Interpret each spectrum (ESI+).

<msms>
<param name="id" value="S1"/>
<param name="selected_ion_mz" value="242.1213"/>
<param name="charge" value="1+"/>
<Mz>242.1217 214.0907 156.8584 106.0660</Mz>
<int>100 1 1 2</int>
<assignment>"C12H20NO2S+ (precursor)" "C10H16NO2S+ (C2H4 lost)" "" "C7H8N+"</assignment>
</msms>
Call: Tentative composition C12H20NO2S+. Estimated probability 0.59. Retention time: 29.1 min.

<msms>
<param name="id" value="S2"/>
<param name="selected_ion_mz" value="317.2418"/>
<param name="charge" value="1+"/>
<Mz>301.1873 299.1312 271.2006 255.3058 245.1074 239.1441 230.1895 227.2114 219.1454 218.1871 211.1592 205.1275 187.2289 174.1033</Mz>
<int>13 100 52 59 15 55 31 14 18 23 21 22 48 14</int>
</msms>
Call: Mass differences fit C2H6O to 271.2006. Retention time: 29.3 min.

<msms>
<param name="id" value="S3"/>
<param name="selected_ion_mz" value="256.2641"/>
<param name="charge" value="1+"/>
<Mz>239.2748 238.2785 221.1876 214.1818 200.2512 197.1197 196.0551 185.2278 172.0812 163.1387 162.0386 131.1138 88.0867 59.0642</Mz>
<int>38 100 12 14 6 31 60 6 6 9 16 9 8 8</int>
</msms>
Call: Tentative composition C16H34NO+. This scan alone may not settle the call. Some main peaks are unassigned, so the spectrum may be mixed. Retention time: 30.1 min.

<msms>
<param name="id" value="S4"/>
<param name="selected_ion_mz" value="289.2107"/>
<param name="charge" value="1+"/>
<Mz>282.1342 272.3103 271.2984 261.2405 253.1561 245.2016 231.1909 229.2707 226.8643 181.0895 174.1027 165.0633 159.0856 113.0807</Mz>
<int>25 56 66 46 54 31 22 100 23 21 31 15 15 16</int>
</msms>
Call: Unknown. Retention time: 29.8 min.

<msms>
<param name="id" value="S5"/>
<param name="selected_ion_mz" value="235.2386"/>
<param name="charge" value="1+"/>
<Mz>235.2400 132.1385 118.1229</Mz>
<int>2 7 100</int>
<assignment>"C12H31N2O2+ (precursor)" "C7H18NO+" "C6H16NO+"</assignment>
</msms>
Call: Tentative composition C12H31N2O2+. Estimated probability 0.58. Retention time: 29.5 min.

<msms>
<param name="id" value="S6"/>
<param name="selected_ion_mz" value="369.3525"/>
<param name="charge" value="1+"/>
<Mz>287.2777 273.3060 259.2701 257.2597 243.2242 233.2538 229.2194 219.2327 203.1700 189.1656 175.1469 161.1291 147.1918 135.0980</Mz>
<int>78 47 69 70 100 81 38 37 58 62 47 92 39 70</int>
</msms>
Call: Composition C27H45+; not identified further. This scan alone may not settle the call. Some main peaks are unassigned, so the spectrum may be mixed. Retention time: 29.4 min.

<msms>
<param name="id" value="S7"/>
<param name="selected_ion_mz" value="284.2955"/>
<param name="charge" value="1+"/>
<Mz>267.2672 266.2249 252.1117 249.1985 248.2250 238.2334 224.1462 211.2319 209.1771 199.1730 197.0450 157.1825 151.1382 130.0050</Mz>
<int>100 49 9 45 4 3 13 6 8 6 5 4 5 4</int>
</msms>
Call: Composition C18H38NO+; not identified further. Some main peaks are unassigned, so the spectrum may be mixed. Retention time: 30.0 min.

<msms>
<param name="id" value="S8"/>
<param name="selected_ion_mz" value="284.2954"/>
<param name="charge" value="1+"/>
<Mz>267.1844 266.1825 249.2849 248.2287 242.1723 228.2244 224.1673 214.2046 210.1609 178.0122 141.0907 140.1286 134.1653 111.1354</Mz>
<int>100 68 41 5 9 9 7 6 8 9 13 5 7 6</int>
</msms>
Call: Tentative composition C18H38NO+. Some main peaks are unassigned, so the spectrum may be mixed. Retention time: 28.6 min.

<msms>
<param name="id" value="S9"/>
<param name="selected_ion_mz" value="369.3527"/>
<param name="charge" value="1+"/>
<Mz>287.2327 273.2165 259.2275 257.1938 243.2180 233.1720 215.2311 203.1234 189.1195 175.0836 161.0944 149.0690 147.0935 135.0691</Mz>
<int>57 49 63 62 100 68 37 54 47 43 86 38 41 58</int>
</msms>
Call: Composition C27H45+; not identified further. This scan alone may not settle the call. Some main peaks are unassigned, so the spectrum may be mixed. Retention time: 29.5 min.

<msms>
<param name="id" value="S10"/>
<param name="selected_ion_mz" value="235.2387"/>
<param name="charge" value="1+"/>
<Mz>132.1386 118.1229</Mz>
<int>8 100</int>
<assignment>"C7H18NO+" "C6H16NO+"</assignment>
</msms>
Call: Tentative composition C12H31N2O2+. Estimated probability 0.81. Retention time: 29.8 min.

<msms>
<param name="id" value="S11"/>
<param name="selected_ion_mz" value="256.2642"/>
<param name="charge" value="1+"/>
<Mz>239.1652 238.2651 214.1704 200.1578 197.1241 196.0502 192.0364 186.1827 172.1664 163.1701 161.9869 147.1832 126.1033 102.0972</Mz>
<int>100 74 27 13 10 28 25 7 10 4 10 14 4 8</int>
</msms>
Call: Tentative composition C16H34NO+. This scan alone may not settle the call. Some main peaks are unassigned, so the spectrum may be mixed. Retention time: 30.3 min.

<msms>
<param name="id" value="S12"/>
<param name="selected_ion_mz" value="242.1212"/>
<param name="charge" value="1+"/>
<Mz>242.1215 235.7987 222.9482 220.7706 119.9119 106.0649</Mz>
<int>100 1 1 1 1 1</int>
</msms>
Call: Tentative composition C12H20NO2S+. This scan alone may not settle the call. Retention time: 30.2 min.

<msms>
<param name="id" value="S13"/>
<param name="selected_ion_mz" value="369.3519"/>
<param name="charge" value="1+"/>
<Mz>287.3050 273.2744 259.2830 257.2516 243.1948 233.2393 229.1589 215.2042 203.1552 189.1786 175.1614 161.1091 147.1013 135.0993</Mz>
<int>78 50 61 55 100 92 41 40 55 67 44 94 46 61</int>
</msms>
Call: Composition C27H45+; not identified further. This scan alone may not settle the call. Some main peaks are unassigned, so the spectrum may be mixed. Retention time: 28.5 min.

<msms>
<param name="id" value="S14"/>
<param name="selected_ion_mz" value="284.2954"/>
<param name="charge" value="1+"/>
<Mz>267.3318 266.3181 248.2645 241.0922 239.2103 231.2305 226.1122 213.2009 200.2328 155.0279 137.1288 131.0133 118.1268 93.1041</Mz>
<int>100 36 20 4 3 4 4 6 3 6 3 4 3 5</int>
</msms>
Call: Tentative composition C18H38NO+. Some main peaks are unassigned, so the spectrum may be mixed. Retention time: 30.2 min.

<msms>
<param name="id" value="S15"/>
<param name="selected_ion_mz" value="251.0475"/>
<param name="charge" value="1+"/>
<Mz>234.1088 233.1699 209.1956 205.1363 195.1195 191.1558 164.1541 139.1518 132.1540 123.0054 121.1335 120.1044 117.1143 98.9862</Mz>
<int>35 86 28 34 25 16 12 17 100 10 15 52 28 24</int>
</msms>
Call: Unknown. Retention time: 29.0 min.

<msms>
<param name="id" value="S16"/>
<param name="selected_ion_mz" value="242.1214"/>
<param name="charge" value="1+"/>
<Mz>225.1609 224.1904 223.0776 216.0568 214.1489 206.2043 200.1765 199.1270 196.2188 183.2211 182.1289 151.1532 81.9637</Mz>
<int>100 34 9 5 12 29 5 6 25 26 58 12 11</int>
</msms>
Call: Tentative composition C12H20NO2S+. This scan alone may not settle the call. Some main peaks are unassigned, so the spectrum may be mixed. Retention time: 30.0 min.

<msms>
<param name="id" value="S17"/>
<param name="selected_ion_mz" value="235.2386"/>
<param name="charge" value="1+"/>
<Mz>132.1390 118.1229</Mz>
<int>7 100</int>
<assignment>"C7H18NO+" "C6H16NO+"</assignment>
</msms>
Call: Tentative composition C12H31N2O2+. Estimated probability 0.69. Retention time: 29.3 min.

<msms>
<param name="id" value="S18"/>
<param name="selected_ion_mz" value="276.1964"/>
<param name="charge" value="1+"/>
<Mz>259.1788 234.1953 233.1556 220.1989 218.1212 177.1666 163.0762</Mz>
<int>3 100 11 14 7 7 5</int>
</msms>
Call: Composition C17H26NO2+; not identified further. This scan alone may not settle the call. Some main peaks are unassigned, so the spectrum may be mixed. Retention time: 29.4 min.

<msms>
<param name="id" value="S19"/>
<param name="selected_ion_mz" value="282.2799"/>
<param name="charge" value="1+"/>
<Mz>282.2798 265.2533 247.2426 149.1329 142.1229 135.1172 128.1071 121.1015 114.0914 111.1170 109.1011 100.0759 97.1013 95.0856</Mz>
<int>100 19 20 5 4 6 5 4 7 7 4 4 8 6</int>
<assignment>"C18H36NO+ (precursor)" "C18H33O+ (NH3 lost)" "C18H31+ (H2O + NH3 lost)" "C11H17+" "C8H16NO+" "C10H15+" "C7H14NO+" "C9H13+" "C6H12NO+" "C8H15+" "C8H13+" "C5H10NO+" "C7H13+" "C7H11+"</assignment>
</msms>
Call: A weak lead: FA 18:1 amide, C18H35NO, [M+H]+. Estimated probability 0.61. Retention time: 29.9 min.

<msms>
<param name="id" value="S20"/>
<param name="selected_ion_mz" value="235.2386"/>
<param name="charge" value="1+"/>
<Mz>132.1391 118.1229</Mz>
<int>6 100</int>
<assignment>"C7H18NO+" "C6H16NO+"</assignment>
</msms>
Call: Tentative composition C12H31N2O2+. Estimated probability 0.71. Retention time: 30.0 min.

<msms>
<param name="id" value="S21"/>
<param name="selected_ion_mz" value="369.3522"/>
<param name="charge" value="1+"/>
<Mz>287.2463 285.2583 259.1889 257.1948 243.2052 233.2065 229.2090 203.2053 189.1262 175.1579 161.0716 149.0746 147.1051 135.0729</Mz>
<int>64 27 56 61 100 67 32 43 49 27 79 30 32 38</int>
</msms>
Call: Composition C27H45+; not identified further. This scan alone may not settle the call. Some main peaks are unassigned, so the spectrum may be mixed. Retention time: 28.6 min.

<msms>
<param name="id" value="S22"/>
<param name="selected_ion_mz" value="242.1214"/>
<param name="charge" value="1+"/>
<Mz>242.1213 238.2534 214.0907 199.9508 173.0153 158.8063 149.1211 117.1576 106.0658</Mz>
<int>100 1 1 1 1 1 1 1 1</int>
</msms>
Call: Tentative composition C12H20NO2S+. Retention time: 29.7 min.

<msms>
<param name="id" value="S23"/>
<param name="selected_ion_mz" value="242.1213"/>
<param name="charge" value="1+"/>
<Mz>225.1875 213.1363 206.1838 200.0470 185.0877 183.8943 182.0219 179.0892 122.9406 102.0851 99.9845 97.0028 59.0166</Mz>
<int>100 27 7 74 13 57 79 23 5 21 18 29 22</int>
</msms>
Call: Tentative composition C12H20NO2S+. This scan alone may not settle the call. Some main peaks are unassigned, so the spectrum may be mixed. Retention time: 29.1 min.

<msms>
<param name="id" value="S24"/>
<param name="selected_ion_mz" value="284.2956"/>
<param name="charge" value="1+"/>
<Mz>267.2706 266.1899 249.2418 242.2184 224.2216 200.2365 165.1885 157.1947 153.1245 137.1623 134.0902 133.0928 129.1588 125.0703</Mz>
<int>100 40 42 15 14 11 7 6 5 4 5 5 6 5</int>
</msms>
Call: Tentative composition C18H38NO+. Retention time: 29.3 min.

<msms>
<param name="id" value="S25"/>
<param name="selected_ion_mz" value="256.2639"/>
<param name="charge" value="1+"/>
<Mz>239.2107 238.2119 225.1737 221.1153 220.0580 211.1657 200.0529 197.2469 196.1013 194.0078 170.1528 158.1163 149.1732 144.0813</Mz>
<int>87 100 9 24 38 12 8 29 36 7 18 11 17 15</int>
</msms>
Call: Tentative composition C16H34NO+. This scan alone may not settle the call. Some main peaks are unassigned, so the spectrum may be mixed. Retention time: 29.7 min.

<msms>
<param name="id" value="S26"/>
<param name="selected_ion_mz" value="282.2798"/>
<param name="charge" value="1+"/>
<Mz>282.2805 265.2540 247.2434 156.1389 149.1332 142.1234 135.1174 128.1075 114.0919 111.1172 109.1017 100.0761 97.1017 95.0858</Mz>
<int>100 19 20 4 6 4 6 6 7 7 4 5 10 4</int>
<assignment>"C18H36NO+ (precursor)" "C18H33O+ (NH3 lost)" "C18H31+ (H2O + NH3 lost)" "C9H18NO+" "C11H17+" "C8H16NO+" "C10H15+" "C7H14NO+" "C6H12NO+" "C8H15+" "C8H13+" "C5H10NO+" "C7H13+" "C7H11+"</assignment>
</msms>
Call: A weak lead: FA 18:1 amide, C18H35NO, [M+H]+. Estimated probability 0.61. Retention time: 30.2 min.

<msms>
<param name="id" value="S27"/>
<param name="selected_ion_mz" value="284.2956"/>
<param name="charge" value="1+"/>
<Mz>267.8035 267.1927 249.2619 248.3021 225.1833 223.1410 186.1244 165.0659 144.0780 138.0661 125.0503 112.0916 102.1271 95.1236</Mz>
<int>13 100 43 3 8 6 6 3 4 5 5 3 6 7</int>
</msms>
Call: Tentative composition C18H38NO+. Some main peaks are unassigned, so the spectrum may be mixed. Retention time: 29.8 min.

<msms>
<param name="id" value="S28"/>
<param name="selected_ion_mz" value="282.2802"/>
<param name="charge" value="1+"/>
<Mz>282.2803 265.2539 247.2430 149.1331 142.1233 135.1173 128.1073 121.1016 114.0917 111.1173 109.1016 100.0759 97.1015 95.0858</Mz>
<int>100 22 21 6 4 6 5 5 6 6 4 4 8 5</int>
<assignment>"C18H36NO+ (precursor)" "C18H33O+ (NH3 lost)" "C18H31+ (H2O + NH3 lost)" "C11H17+" "C8H16NO+" "C10H15+" "C7H14NO+" "C9H13+" "C6H12NO+" "C8H15+" "C8H13+" "C5H10NO+" "C7H13+" "C7H11+"</assignment>
</msms>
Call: A weak lead: FA 18:1 amide, C18H35NO, [M+H]+. Estimated probability 0.61. Retention time: 29.5 min.

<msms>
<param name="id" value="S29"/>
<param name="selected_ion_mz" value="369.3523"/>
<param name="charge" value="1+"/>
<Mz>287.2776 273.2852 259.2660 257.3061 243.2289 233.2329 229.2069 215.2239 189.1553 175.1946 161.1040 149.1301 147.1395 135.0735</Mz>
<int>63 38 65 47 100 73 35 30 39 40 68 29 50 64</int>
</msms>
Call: Composition C27H45+; not identified further. This scan alone may not settle the call. Some main peaks are unassigned, so the spectrum may be mixed. Retention time: 29.0 min.

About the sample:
Source: Homo sapiens
Mass spectrometer: LTQ Orbitrap Velos
Run details: strain: HEK293T-ACE2; material: cells; treatment: SARS-CoV-2 infection (USA-WA1/2020)
Title: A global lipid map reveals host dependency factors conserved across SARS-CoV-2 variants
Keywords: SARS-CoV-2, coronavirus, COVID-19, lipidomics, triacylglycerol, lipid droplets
